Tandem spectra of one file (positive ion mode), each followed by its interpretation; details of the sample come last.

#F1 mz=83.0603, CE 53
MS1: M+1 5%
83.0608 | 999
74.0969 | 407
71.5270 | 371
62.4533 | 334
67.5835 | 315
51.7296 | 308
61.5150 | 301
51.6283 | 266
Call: Composition C4H7N2+; not identified further. This scan alone may not settle the call. Much of the strong signal is not assigned to this ion. Eluted at 2.7 min.

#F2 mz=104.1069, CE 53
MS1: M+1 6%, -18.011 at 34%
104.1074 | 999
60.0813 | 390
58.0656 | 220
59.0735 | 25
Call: Tentatively Choline, C[N+](C)(C)CCO or a related isomer (C5H14NO, [M]+). Confidence 0.62. Eluted at 2.7 min.
Candidates for C5H14NO [M]+, with the chance of each: Choline, C[N+](C)(C)CCO 47% | something else 53%
Assigned peaks: 58.0656 C3H8N+ | 60.0813 C3H10N+ | 104.1074 C5H14NO+ precursor

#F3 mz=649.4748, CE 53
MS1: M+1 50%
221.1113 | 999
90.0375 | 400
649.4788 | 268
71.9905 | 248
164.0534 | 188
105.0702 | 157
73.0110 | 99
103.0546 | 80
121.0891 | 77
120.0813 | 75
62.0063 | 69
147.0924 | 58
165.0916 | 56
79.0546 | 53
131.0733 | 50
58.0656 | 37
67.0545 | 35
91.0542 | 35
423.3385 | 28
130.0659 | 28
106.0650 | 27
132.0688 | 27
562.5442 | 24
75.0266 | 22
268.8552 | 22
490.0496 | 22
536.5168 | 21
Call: Formula: undetermined. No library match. Eluted at 2.7 min.

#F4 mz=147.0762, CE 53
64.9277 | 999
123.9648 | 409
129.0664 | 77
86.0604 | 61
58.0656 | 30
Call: Composition C5H11N2O3+; not identified further. Much of the strong signal is not assigned to this ion. The spectrum may be mixed. Eluted at 2.7 min.

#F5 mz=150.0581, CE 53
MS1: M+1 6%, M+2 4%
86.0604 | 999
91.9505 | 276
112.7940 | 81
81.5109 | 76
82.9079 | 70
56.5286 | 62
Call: Composition C5H12NO2S+; not identified further. Confidence 0.98. Eluted at 2.7 min.
Assigned peaks: 86.0604 C4H8NO+

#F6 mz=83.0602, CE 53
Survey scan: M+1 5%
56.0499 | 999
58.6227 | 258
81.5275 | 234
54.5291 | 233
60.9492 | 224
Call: Ion C4H7N2+, likely [M+H]+ of C4H6N2; structure open. This scan alone may not settle the call. Confidence 0.90. Eluted at 2.7 min.
Candidates for C4H6N2 [M+H]+, with the chance of each: Fomepizole, Cc1cn[nH]c1 34% | 4-methylimidazole, Cc1cnc[nH]1 6% | something else 60%
Assigned peaks: 56.0499 C3H6N+

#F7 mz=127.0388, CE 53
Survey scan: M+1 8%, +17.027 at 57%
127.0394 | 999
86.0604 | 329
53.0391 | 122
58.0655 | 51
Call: Best ion formula, uncertain: C6H7O3+. Eluted at 2.7 min.

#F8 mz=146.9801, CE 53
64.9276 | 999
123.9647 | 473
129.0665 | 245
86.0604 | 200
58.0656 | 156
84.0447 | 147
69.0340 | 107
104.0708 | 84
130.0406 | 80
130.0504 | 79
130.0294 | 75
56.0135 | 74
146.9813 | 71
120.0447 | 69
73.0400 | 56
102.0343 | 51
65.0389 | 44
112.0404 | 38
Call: Likely inorganic or metal-containing ion. This scan alone may not settle the call. Confidence 0.78. The spectrum may be mixed. Eluted at 2.7 min.

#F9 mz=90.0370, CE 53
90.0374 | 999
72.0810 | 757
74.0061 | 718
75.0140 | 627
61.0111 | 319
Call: Ion C3H8NS+, likely [M+H]+ of C3H7NS; structure open. Confidence 0.98. The spectrum may be mixed. Eluted at 2.7 min.
Candidates, with the chance of each: N,N-dimethylthioformamide, C[N+](C)=CS as [M+H]+ 12% | N-methylsulfanylethenamine, C=CNSC as [M+H]+ 6% | something else 82%
Assigned peaks: 61.0111 C2H5S+ | 74.0061 C2H4NS+ | 90.0374 C3H8NS+ precursor

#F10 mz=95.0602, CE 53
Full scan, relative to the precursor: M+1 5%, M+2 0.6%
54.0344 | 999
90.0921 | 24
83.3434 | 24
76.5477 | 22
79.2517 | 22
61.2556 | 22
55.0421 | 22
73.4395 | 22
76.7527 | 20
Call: Composition C5H7N2+; not identified further. Confidence 0.97. Eluted at 2.8 min.
Assigned peaks: 54.0344 C3H4N+

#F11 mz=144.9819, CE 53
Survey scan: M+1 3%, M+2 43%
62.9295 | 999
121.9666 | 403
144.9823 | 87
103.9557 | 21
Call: Likely inorganic or metal-containing ion. Confidence 0.80. Eluted at 2.8 min.

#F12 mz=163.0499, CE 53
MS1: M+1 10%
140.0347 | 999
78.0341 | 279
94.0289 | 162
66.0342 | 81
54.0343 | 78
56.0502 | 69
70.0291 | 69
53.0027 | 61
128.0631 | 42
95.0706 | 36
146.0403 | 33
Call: Best ion formula, uncertain: C8H7N2O2+. Much of the strong signal is not assigned to this ion. Eluted at 2.8 min.

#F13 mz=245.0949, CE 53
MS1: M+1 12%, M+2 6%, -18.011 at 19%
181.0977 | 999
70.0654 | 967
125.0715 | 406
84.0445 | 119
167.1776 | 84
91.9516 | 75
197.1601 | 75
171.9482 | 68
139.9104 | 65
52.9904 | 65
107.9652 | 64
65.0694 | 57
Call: Tentatively Cyclo(L-Pro-OMet), C[S+]([O-])CCC1NC(=O)C2CCCN2C1=O or a related isomer (C10H16N2O3S, [M+H]+). Likely class: Carboxylic acids and derivatives. Confidence 0.63. Eluted at 2.8 min.
Candidates for C10H16N2O3S [M+H]+, with the chance of each: Cyclo(L-Pro-OMet), C[S+]([O-])CCC1NC(=O)C2CCCN2C1=O 63% | something else 37%
Assigned peaks: 70.0654 C4H8N+ | 84.0445 C4H6NO+ | 125.0715 C6H9N2O+ | 181.0977 C9H13N2O2+

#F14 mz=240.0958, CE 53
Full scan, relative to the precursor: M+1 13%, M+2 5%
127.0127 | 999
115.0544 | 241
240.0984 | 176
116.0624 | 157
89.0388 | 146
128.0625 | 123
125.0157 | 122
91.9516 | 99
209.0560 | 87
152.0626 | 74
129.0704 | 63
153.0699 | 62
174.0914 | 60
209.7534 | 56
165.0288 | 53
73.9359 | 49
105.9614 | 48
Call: Composition C13H17ClNO+; not identified further. The selected precursor is its M+2 isotope peak. Eluted at 2.8 min.

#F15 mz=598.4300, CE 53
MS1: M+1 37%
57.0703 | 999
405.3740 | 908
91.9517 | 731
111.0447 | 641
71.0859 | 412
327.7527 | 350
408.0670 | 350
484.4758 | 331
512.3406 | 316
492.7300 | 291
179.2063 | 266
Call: Ion C33H60NO8+, likely [M+NH4]+ of C33H56O8; structure open. This scan alone may not settle the call. Confidence 0.88. Eluted at 2.8 min.
Candidates for C33H56O8 [M+NH4]+, with the chance of each: CCCCCCCCCCCCCCCCCCCCCc1cc(O)cc(OC2OC(C(=O)O)C(O)C(O)C2O)c1 (in silico) 15% | something else 85%
Assigned peaks: 57.0703 C4H9+ | 71.0859 C5H11+ | 111.0447 C6H7O2+ | 405.3740 C27H49O2+

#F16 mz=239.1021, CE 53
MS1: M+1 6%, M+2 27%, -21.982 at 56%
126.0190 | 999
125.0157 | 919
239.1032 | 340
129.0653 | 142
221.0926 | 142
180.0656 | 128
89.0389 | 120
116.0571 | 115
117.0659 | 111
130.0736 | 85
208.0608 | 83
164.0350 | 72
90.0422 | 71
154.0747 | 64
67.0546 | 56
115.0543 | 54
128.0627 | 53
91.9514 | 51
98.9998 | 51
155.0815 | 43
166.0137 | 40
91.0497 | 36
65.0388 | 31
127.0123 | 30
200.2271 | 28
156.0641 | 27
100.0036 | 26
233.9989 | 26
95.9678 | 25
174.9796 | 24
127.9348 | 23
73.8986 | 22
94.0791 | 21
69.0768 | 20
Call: Composition C13H17ClNO+; not identified further. The selected precursor is its M+1 isotope peak. Eluted at 2.8 min.

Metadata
Organism: Rattus norvegicus
Mass spectrometer: Thermo Q Exactive Orbitrap
Preparation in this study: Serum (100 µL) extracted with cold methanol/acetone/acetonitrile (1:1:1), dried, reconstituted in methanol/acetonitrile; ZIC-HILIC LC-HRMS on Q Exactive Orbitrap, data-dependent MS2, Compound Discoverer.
Treatment: fluoxetine
Time: 3 weeks treatment
Dose: 15 mg/kg/day
Material: serum
Health: control (group housed)
Study: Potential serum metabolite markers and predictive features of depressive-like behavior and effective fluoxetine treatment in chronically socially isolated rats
